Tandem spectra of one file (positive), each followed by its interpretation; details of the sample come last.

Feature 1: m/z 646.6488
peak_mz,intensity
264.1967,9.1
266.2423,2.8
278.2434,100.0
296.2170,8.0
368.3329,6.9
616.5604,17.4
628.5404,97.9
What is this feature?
Ion formula C43H84NO2+; adduct and structure open. This scan alone may not settle the call. Some main peaks are unassigned, so the spectrum may be mixed. Elutes at 25.5 min.

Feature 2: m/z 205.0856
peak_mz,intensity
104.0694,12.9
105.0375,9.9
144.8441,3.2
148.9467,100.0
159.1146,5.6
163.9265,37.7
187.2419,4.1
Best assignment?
Best ion formula, uncertain: C12H13O3+. This scan alone may not settle the call. Some main peaks are unassigned, so the spectrum may be mixed. Elutes at 25.5 min.

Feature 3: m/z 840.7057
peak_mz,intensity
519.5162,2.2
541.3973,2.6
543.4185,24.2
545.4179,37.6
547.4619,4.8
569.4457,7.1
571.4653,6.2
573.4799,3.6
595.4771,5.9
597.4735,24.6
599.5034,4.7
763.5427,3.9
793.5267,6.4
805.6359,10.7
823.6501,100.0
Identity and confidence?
Ion formula C53H94NO6+; adduct and structure open. Some main peaks are unassigned, so the spectrum may be mixed. Elutes at 25.7 min.

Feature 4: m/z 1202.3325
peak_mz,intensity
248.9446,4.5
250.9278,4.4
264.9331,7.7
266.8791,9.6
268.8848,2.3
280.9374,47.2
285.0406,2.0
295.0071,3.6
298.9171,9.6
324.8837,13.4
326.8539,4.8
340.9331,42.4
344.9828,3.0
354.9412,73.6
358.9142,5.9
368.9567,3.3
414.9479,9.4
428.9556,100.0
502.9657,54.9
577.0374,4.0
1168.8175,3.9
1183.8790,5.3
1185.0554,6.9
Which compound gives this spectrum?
Likely siloxane background ion. This scan alone may not settle the call. Elutes at 25.7 min.

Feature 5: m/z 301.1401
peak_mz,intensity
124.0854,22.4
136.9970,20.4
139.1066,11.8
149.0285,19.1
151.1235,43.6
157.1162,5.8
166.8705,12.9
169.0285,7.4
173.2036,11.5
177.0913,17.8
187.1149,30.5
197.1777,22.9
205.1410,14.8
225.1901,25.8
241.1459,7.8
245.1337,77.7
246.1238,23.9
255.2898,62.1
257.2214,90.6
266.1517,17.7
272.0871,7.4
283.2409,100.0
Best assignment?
Best ion formula, uncertain: C16H22NaO4+. This scan alone may not settle the call. Some main peaks are unassigned, so the spectrum may be mixed. Elutes at 25.8 min.

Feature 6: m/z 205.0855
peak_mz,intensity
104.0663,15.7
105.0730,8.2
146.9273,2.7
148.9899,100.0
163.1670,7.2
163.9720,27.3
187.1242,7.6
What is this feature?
Ion formula C12H13O3+; adduct and structure open. This scan alone may not settle the call. Some main peaks are unassigned, so the spectrum may be mixed. Elutes at 25.9 min.

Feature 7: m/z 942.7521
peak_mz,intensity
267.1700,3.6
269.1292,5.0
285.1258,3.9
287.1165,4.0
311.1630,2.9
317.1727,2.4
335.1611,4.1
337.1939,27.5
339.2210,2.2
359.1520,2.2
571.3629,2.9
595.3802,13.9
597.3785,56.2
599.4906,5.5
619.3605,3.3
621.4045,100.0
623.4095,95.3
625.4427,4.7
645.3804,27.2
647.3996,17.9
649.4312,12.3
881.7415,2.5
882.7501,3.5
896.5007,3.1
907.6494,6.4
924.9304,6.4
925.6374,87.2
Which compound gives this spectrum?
Best ion formula, uncertain: C61H100NO6+. Some main peaks are unassigned, so the spectrum may be mixed. Elutes at 26.0 min.

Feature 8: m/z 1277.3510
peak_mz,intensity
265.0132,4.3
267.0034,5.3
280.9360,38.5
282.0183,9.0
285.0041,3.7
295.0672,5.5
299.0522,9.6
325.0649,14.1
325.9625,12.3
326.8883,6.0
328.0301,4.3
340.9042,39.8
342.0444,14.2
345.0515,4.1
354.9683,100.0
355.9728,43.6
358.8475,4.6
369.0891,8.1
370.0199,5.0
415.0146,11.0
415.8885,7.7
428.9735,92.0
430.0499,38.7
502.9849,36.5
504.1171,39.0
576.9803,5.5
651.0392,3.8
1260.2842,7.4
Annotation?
Likely siloxane background ion. This scan alone may not settle the call. Elutes at 26.0 min.

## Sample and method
Sample origin: Homo sapiens
Acquired on: LTQ Velos ETD
Study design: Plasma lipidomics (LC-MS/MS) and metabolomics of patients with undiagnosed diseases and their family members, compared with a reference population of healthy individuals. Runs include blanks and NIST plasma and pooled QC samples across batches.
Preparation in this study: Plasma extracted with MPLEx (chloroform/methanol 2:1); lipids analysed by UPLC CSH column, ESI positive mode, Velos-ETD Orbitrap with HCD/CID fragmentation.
Sample: clinical group: undiagnosed disease network participant (proband or relative); method: LC-MS/MS lipidomics, positive mode; material: blood plasma
Study: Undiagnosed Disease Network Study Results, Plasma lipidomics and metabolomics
